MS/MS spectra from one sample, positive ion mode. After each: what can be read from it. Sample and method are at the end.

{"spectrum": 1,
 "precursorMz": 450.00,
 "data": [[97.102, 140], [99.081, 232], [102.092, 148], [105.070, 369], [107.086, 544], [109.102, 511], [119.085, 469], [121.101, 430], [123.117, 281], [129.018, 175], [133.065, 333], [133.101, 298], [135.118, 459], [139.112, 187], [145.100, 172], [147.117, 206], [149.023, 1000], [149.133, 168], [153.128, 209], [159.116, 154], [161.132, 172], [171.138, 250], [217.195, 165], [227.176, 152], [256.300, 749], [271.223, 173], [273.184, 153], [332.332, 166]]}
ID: Small ions: 171.138 C10H19O2+, 161.132 C12H17+, 153.128 C10H17O+, 147.117 C11H15+, 139.112 C9H15O+, 133.065 C9H9O+, 129.018 C5H5O4+, 123.117 C9H15+, 119.085 C9H11+, 109.102 C8H13+, 107.086 C8H11+, 105.070 C8H9+. Elutes at 10.8 min.

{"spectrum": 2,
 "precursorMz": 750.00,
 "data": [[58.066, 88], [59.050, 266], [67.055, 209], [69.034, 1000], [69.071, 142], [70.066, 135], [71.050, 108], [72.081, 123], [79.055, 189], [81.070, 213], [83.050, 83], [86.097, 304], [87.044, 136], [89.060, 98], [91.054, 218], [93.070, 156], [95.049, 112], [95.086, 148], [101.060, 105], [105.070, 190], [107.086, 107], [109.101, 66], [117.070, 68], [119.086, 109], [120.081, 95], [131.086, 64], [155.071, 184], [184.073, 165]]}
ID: Small ions: 120.081 C8H10N+, 117.070 C9H9+, 109.101 C8H13+, 107.086 C8H11+, 105.070 C8H9+, 101.060 C5H9O2+, 95.049 C6H7O+, 91.054 C7H7+, 89.060 C4H9O2+, 87.044 C4H7O2+, 86.097 C5H12N+, 81.070 C6H9+, 72.081 C4H10N+, 70.066 C4H8N+. Elutes at 10.8 min.

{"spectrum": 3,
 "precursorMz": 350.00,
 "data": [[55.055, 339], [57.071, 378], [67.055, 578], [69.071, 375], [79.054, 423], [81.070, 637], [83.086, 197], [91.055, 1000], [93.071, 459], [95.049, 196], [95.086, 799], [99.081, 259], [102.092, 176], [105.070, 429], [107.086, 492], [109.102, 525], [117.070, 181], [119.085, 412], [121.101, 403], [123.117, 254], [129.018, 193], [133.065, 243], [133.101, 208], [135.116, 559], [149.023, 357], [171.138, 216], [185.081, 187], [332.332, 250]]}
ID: Small ions: 133.065 C9H9O+, 129.018 C5H5O4+, 123.117 C9H15+, 119.085 C9H11+, 117.070 C9H9+, 109.102 C8H13+, 107.086 C8H11+, 105.070 C8H9+, 95.049 C6H7O+, 91.055 C7H7+, 83.086 C6H11+, 81.070 C6H9+, 79.054 C6H7+. Elutes at 10.8 min.

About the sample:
Species named by the depositors: Water
Sample: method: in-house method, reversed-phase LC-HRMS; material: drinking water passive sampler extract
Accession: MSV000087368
